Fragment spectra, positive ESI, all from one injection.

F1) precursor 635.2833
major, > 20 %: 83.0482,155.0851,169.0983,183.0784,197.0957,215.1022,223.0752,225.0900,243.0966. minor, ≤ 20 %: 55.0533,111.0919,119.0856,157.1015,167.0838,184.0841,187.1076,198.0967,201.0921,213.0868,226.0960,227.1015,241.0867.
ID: Tentative composition C37H39N4O6+. Elutes at 26.0 min.
Fragment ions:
  243.0966 = C10H15N2O5+
  241.0867 = C18H11N+•
  227.1015 = C10H15N2O4+
  223.0752 = C15H11O2+
  215.1022 = C9H15N2O4+
  213.0868 = C9H13N2O4+
  197.0957 = C14H13O+
  187.1076 = C8H15N2O3+
  167.0838 = C13H11+
  157.1015 = C12H13+
  155.0851 = C12H11+
  119.0856 = C9H11+
  111.0919 = C6H11N2+
  83.0482 = C5H7O+
  55.0533 = C4H7+

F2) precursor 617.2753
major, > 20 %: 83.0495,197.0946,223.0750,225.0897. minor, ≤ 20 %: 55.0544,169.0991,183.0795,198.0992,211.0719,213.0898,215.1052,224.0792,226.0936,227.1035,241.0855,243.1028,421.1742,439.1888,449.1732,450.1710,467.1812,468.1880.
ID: Small ions: 83.0495 C5H7O+, 55.0544 C4H7+. No confident formula. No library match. Elutes at 26.0 min.

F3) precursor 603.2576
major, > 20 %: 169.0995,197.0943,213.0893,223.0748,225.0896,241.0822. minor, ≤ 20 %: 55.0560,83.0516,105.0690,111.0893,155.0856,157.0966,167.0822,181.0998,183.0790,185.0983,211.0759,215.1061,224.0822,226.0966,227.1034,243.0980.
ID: Small ions: 155.0856 C12H11+, 105.0690 C8H9+. No confident formula. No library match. Elutes at 26.1 min.

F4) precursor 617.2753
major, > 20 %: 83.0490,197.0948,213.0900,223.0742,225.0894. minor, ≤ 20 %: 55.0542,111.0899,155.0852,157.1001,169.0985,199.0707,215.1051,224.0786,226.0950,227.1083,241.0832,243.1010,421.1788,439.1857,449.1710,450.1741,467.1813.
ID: Small ions: 157.1001 C12H13+, 155.0852 C12H11+, 55.0542 C4H7+. No confident formula. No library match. Elutes at 26.1 min.

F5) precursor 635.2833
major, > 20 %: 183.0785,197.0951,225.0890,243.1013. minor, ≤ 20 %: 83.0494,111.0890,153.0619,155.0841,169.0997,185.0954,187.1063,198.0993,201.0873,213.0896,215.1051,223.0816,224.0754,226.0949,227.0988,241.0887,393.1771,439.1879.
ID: Tentative composition C37H39N4O6+. Elutes at 26.0 min.
Fragment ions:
  243.1013 = C15H15O3+
  223.0816 = C9H11N4O3+
  215.1051 = C14H15O2+
  213.0896 = C14H13O2+
  201.0873 = C8H13N2O4+
  197.0951 = C14H13O+
  187.1063 = C8H15N2O3+
  185.0954 = C13H13O+
  183.0785 = C13H11O+
  169.0997 = C13H13+
  155.0841 = C12H11+
  83.0494 = C5H7O+

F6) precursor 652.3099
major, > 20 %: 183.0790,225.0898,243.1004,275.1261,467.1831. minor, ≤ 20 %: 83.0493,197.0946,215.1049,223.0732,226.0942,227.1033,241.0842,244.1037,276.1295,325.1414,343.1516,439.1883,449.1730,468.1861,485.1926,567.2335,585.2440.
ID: Tentative composition C37H42N5O6+. Elutes at 26.1 min.
Fragment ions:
  585.2440 = C36H33N4O4+
  485.1926 = C30H29O6+
  467.1831 = C30H27O5+
  449.1730 = C30H25O4+
  439.1883 = C29H27O4+
  243.1004 = C15H15O3+
  241.0842 = C15H13O3+
  227.1033 = C10H15N2O4+
  223.0732 = C15H11O2+
  215.1049 = C14H15O2+
  197.0946 = C14H13O+
  183.0790 = C13H11O+
  83.0493 = C5H7O+

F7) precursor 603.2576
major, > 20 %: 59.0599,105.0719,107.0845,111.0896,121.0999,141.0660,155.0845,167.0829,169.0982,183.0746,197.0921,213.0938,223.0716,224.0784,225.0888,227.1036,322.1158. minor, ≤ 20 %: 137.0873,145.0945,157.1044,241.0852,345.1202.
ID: Small ions: 155.0845 C12H11+, 107.0845 C8H11+, 59.0599 C2H7N2+. No confident formula. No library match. Elutes at 26.1 min.

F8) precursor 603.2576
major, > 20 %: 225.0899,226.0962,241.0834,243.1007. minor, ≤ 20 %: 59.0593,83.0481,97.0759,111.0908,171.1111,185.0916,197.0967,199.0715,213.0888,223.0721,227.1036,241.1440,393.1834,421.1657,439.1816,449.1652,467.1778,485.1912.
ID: Small ions: 111.0908 C6H11N2+, 97.0759 C5H9N2+, 59.0593 C2H7N2+. Formula candidates: C28H39N6O7S+ (100% of fragment height). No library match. Elutes at 26.1 min.

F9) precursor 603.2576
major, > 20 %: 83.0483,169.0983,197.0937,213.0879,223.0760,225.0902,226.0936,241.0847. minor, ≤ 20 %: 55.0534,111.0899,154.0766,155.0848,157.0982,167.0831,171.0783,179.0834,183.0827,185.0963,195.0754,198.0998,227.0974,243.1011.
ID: Small ions: 155.0848 C12H11+, 55.0534 C4H7+. No confident formula. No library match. Elutes at 26.0 min.

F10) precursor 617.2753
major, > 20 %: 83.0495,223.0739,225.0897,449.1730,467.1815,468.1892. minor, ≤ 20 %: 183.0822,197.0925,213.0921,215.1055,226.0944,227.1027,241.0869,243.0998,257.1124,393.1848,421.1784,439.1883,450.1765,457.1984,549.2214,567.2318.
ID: Small ions: 83.0495 C5H7O+. No confident formula. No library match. Elutes at 26.1 min.

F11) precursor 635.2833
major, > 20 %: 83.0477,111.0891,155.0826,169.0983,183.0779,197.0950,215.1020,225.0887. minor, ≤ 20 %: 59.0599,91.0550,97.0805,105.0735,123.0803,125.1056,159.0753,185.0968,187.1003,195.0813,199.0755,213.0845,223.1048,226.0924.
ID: Tentative composition C36H43O10+. Another ion of the same compound would help confirm this. Much of the strong signal is not assigned to this ion. Elutes at 26.1 min.

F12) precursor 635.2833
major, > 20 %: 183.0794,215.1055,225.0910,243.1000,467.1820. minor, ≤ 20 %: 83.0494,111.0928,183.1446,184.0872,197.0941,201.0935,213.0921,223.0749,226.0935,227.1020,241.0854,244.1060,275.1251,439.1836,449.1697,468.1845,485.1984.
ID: Tentative composition C37H39N4O6+. Elutes at 26.0 min.
Fragment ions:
  467.1820 = C30H27O5+
  439.1836 = C24H27N2O6+
  243.1000 = C15H15O3+
  241.0854 = C15H13O3+
  227.1020 = C10H15N2O4+
  223.0749 = C15H11O2+
  215.1055 = C14H15O2+
  197.0941 = C14H13O+
  183.0794 = C13H11O+
  83.0494 = C5H7O+

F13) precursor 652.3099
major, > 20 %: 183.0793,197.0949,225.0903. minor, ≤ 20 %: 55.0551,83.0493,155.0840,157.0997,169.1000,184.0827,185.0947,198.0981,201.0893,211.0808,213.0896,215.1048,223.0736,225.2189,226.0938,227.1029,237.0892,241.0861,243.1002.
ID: C36H46NO10+; most likely C36H42O10 as [M+NH4]+. No structure assigned. Elutes at 26.1 min.
Fragment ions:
  243.1002 = C15H15O3+
  241.0861 = C15H13O3+
  225.2189 = C15H29O+
  223.0736 = C15H11O2+
  215.1048 = C14H15O2+
  213.0896 = C14H13O2+
  201.0893 = C13H13O2+
  197.0949 = C14H13O+
  185.0947 = C13H13O+
  183.0793 = C13H11O+
  169.1000 = C13H13+
  157.0997 = C12H13+
  155.0840 = C12H11+
  83.0493 = C5H7O+
  55.0551 = C4H7+

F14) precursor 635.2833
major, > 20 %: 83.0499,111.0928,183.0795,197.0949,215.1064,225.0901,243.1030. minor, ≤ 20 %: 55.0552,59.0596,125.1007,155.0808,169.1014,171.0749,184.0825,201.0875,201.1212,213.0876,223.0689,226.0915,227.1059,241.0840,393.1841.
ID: Tentative composition C37H39N4O6+. Elutes at 26.1 min.
Fragment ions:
  393.1841 = C28H25O2+
  243.1030 = C18H13N+•
  241.0840 = C15H13O3+
  227.1059 = C15H15O2+
  223.0689 = C10H11N2O4+
  215.1064 = C14H15O2+
  213.0876 = C9H13N2O4+
  201.1212 = C9H17N2O3+
  201.0875 = C8H13N2O4+
  197.0949 = C14H13O+
  183.0795 = C13H11O+
  171.0749 = C7H11N2O3+
  169.1014 = C13H13+
  155.0808 = C7H11N2O2+
  83.0499 = C5H7O+
  59.0596 = C2H7N2+
  55.0552 = C4H7+

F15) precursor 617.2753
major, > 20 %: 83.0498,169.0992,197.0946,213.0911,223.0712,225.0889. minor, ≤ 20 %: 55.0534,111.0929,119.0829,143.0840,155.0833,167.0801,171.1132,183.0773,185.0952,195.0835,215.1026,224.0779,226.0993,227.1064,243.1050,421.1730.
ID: Small ions: 83.0498 C5H7O+, 55.0534 C4H7+. No confident formula. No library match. Elutes at 26.1 min.

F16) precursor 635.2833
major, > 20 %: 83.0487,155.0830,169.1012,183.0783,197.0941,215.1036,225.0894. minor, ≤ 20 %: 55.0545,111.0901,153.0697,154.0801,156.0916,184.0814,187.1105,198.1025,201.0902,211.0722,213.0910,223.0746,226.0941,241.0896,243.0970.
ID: Tentative composition C37H39N4O6+. Elutes at 26.0 min.
Fragment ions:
  243.0970 = C10H15N2O5+
  223.0746 = C15H11O2+
  215.1036 = C12H13N3O+•
  213.0910 = C14H13O2+
  201.0902 = C13H13O2+
  198.1025 = C12H12N3+
  197.0941 = C14H13O+
  187.1105 = C13H15O+
  169.1012 = C13H13+
  153.0697 = C12H9+
  111.0901 = C6H11N2+
  83.0487 = C5H7O+
  55.0545 = C4H7+

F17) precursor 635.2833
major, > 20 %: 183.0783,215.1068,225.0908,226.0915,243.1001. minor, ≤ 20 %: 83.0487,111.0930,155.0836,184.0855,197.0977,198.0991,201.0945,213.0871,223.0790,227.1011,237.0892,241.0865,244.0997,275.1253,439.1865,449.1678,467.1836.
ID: Tentative composition C37H39N4O6+. Elutes at 25.9 min.
Fragment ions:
  467.1836 = C30H27O5+
  449.1678 = C25H25N2O6+
  275.1253 = C16H19O4+
  244.0997 = C17H12N2+•
  243.1001 = C15H15O3+
  241.0865 = C15H13O3+
  237.0892 = C16H13O2+
  227.1011 = C10H15N2O4+
  215.1068 = C14H15O2+
  213.0871 = C9H13N2O4+
  184.0855 = C11H10N3+
  155.0836 = C12H11+
  83.0487 = C5H7O+

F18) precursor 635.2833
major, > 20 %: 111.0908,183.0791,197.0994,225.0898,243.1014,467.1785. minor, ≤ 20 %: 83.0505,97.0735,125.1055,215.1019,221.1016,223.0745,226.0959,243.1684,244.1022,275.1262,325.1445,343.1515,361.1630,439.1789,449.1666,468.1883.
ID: Tentative composition C37H39N4O6+. Elutes at 26.1 min.
Fragment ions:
  468.1883 = C28H26N3O4+
  467.1785 = C28H25N3O4+•
  449.1666 = C25H25N2O6+
  439.1789 = C31H23N2O+
  243.1684 = C12H23N2O3+
  243.1014 = C15H15O3+
  223.0745 = C15H11O2+
  215.1019 = C9H15N2O4+
  183.0791 = C13H11O+
  125.1055 = C7H13N2+
  111.0908 = C6H11N2+

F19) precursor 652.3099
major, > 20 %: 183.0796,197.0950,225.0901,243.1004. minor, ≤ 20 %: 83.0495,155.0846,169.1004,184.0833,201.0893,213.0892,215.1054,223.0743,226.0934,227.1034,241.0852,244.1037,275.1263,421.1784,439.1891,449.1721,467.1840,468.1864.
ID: C36H46NO10+; most likely C36H42O10 as [M+NH4]+. No structure assigned. Elutes at 26.1 min.
Fragment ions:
  275.1263 = C16H19O4+
  243.1004 = C15H15O3+
  241.0852 = C15H13O3+
  223.0743 = C15H11O2+
  215.1054 = C14H15O2+
  213.0892 = C14H13O2+
  201.0893 = C13H13O2+
  197.0950 = C14H13O+
  183.0796 = C13H11O+
  169.1004 = C13H13+
  155.0846 = C12H11+
  83.0495 = C5H7O+

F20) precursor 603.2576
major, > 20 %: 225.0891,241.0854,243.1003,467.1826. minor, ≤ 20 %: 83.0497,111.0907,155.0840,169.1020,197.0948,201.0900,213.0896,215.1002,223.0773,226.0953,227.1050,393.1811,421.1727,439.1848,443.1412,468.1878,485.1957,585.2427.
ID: Small ions: 111.0907 C6H11N2+, 83.0497 C5H7O+. No confident formula. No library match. Elutes at 26.0 min.

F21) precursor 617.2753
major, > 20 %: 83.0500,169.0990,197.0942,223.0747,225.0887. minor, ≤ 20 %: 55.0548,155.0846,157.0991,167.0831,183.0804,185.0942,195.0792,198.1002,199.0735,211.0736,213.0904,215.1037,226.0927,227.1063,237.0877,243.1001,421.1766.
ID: Small ions: 155.0846 C12H11+, 83.0500 C5H7O+, 55.0548 C4H7+. No confident formula. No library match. Elutes at 26.0 min.

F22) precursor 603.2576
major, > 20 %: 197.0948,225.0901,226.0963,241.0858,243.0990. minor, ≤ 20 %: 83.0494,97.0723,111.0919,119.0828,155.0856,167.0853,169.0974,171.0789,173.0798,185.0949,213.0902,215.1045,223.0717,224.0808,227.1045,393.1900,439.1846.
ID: Small ions: 155.0856 C12H11+, 111.0919 C6H11N2+, 83.0494 C5H7O+. No confident formula. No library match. Elutes at 26.0 min.

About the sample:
Organism: Sarcandra hainanensis
Mass spectrometer: 6520B Q-TOF LC/MS
Material: plant extract
Data set: UPLC-MS/MS data of Sarcandra hainanensis extract
